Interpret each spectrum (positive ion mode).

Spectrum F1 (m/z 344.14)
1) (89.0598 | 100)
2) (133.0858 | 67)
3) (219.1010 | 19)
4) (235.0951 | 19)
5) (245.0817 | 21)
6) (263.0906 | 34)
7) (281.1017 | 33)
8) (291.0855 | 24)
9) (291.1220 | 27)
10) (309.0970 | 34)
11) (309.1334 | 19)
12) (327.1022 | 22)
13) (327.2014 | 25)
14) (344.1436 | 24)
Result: Fragments with one fitting formula: 89.0598 C4H9O2+. Possible markers: 89.0598 (polyethylene glycol unit). Formula: undetermined. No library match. Retention 2.8 min.

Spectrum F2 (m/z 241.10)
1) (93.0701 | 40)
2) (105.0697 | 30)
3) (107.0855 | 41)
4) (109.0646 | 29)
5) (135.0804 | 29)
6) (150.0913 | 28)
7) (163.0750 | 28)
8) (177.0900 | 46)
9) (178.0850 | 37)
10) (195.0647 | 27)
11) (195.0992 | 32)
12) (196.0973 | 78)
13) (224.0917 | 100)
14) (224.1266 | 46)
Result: Fragments with one fitting formula: 107.0855 C8H11+, 105.0697 C8H9+, 93.0701 C7H9+. Formula: undetermined. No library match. Retention 2.8 min.

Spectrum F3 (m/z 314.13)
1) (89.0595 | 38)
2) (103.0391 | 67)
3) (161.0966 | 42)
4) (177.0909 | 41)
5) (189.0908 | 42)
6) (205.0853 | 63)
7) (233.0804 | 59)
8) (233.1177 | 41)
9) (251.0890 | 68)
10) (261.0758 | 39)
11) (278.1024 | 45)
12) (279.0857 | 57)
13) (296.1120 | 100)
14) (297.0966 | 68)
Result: Fragments with one fitting formula: 103.0391 C4H7O3+, 89.0595 C4H9O2+. Possible markers: 89.0595 (polyethylene glycol unit). Formula: undetermined. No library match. Retention 2.9 min.

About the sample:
Source given for the study: environmental samples
Instrument: Q Exactive
Preparation in this study: Seawater extracted on PPL solid-phase cartridges, eluted with methanol; LC-MS/MS in positive mode on a Q Exactive.
Material: seawater dissolved organic matter
Extract: PPL solid-phase extraction
Method: positive mode
Title: Marine DOM Hawaii K-Bay Survey
Tags: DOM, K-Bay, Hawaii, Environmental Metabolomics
